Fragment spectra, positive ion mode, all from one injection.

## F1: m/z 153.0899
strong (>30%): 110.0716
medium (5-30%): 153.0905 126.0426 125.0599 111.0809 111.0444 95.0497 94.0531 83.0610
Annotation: C9H13O2+; most likely C9H12O2 as [M+H]+. No structure assigned. Retention time: 9 s.

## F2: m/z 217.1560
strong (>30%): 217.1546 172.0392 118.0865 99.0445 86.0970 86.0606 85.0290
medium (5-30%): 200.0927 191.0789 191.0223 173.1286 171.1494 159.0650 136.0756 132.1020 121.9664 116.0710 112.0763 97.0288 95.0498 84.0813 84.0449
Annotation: Ion formula probably C10H21N2O3+. Retention time: 31 s.
Peak assignments: 84.0449 = C4H6NO+; 84.0813 = C5H10N+; 85.0290 = C4H5O2+; 86.0606 = C4H8NO+; 86.0970 = C5H12N+; 95.0498 = C6H7O+; 97.0288 = C5H5O2+; 99.0445 = C5H7O2+; 112.0763 = C6H10NO+; 116.0710 = C5H10NO2+; 118.0865 = C5H12NO2+; 132.1020 = C6H14NO2+; 136.0756 = C8H10NO+; 171.1494 = C9H19N2O+; 173.1286 = C8H17N2O2+; 217.1546 = C10H21N2O3+ precursor

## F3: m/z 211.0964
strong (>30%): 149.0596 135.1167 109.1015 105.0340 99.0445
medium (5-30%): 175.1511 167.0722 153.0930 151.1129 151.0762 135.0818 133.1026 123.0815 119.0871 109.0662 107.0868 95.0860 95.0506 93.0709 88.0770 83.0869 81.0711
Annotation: C11H15O4+; most likely C11H14O4 as [M+H]+. No structure assigned. A better scan would help confirm this. Retention time: 5 s.
Candidates for C11H14O4 [M+H]+, with the chance of each: 2-(2-Hydroxyethoxy)ethyl benzoate, O=C(OCCOCCO)c1ccccc1 (0.12); other (0.88)
Peak assignments: 93.0709 = C7H9+; 95.0860 = C7H11+; 99.0445 = C5H7O2+; 105.0340 = C7H5O+; 109.1015 = C8H13+; 123.0815 = C8H11O+; 149.0596 = C9H9O2+; 151.0762 = C9H11O2+

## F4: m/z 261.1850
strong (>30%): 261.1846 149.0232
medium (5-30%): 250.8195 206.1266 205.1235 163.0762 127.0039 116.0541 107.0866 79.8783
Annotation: Ion formula probably C17H25O2+. A better scan would help confirm this. Retention time: 26 s.

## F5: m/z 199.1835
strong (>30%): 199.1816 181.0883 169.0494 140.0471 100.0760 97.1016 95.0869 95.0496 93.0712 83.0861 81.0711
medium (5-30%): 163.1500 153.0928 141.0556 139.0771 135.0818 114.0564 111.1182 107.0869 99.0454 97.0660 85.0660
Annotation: No confident match or formula. Retention time: 4 s.

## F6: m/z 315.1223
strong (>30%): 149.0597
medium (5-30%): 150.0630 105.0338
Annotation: [M+H]+ of C18H18O5; probably Diethylene glycol dibenzoate, O=C(OCCOCCOC(=O)c1ccccc1)c1ccccc1 or a near isomer. Retention time: 3 s.
Candidates for C18H18O5 [M+H]+, with the chance of each: Diethylene glycol dibenzoate, O=C(OCCOCCOC(=O)c1ccccc1)c1ccccc1 (0.42); other (0.58)
Peak assignments: 105.0338 = C7H5O+; 149.0597 = C9H9O2+

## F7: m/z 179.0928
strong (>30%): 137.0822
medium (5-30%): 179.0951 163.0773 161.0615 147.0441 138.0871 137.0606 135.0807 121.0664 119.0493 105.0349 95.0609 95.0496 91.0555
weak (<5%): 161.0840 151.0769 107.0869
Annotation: Ion formula probably C8H11N4O+. A better scan would help confirm this. Retention time: 8 s.
Peak assignments: 95.0496 = C6H7O+; 95.0609 = C5H7N2+; 137.0822 = C6H9N4+

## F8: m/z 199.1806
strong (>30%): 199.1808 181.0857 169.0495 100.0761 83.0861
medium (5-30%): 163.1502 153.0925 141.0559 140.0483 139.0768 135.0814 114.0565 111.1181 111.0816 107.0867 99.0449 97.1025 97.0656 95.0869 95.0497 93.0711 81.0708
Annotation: Ion formula probably C11H23N2O+. This ion alone may not settle the call. Retention time: 21 s.

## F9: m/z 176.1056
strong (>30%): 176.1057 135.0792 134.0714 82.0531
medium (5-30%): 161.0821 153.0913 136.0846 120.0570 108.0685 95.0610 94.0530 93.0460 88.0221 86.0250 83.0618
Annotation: Small ions: 134.0714 C7H8N3+. Retention time: 4 s.

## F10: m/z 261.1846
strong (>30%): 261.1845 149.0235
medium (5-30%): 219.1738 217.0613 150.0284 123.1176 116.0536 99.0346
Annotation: Ion formula probably C17H25O2+. A better scan would help confirm this. Retention time: 5 s.

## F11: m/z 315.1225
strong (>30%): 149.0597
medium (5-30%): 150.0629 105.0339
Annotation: [M+H]+ of C18H18O5; probably Diethylene glycol dibenzoate, O=C(OCCOCCOC(=O)c1ccccc1)c1ccccc1 or a near isomer. Retention time: 25 s.
Candidates for C18H18O5 [M+H]+, with the chance of each: Diethylene glycol dibenzoate, O=C(OCCOCCOC(=O)c1ccccc1)c1ccccc1 (0.42); other (0.58)
Peak assignments: 105.0339 = C7H5O+; 149.0597 = C9H9O2+

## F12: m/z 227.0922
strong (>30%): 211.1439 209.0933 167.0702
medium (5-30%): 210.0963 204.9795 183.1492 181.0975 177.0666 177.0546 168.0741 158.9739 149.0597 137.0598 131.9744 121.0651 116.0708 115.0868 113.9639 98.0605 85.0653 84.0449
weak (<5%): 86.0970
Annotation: C11H15O5+; most likely C11H14O5 as [M+H]+. No structure assigned. Some main peaks are unassigned, so the spectrum may be mixed. Retention time: 32 s.

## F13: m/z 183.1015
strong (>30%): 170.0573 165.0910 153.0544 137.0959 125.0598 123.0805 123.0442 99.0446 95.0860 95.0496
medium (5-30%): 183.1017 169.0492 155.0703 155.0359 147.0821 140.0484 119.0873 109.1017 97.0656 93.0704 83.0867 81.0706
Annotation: C10H15O3+; most likely C10H14O3 as [M+H]+. No structure assigned. Retention time: 20 s.
Peak assignments: 81.0706 = C6H9+; 93.0704 = C7H9+; 95.0496 = C6H7O+; 95.0860 = C7H11+; 97.0656 = C6H9O+; 99.0446 = C5H7O2+; 109.1017 = C8H13+; 123.0442 = C7H7O2+; 123.0805 = C8H11O+; 125.0598 = C7H9O2+; 137.0959 = C9H13O+; 153.0544 = C8H9O3+; 155.0703 = C8H11O3+; 165.0910 = C10H13O2+; 183.1017 = C10H15O3+ precursor

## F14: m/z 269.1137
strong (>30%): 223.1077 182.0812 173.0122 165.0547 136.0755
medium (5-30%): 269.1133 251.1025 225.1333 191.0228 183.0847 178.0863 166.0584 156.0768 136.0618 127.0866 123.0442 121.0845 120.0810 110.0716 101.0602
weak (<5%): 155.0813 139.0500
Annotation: [M+H]+ of C12H16N2O5; probably Ser-Tyr, NC(CO)C(=O)NC(Cc1ccc(O)cc1)C(=O)O or a near isomer. Likely class: Carboxylic acids and derivatives. Retention time: 32 s.
Candidates for C12H16N2O5 [M+H]+, with the chance of each: Ser-Tyr, NC(CO)C(=O)NC(Cc1ccc(O)cc1)C(=O)O (0.41); other (0.59)
Peak assignments: 101.0602 = C5H9O2+; 120.0810 = C8H10N+; 123.0442 = C7H7O2+; 127.0866 = C6H11N2O+; 136.0755 = C8H10NO+; 139.0500 = C6H7N2O2+; 155.0813 = C7H11N2O2+; 165.0547 = C9H9O3+; 178.0863 = C10H12NO2+; 182.0812 = C9H12NO3+; 223.1077 = C11H15N2O3+; 251.1025 = C12H15N2O4+; 269.1133 = C12H17N2O5+ precursor

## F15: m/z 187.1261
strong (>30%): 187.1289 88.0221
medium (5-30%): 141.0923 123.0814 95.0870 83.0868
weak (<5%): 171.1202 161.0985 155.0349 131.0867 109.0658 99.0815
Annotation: C9H19N2S+; most likely C9H18N2S as [M+H]+. No structure assigned. A better scan would help confirm this. Retention time: 9 s.
Candidates for C9H18N2S [M+H]+, with the chance of each: 3-cyclohexyl-1,1-dimethylthiourea, CN(C)C(=S)NC1CCCCC1 (0.21); 3-butyl-2,3,6,7-tetrahydro-1,4-thiazepin-5-amine, CCCCC1CSCCC(N)=N1 (0.05); other (0.74)
Peak assignments: 88.0221 = C3H6NS+

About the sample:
Listed for the study as a whole: Homo sapiens, environmental samples
MS platform: Orbitrap (Q-Exactive)
Study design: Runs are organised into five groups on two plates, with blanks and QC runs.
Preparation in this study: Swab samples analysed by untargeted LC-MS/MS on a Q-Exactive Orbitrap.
Material: swab
Repository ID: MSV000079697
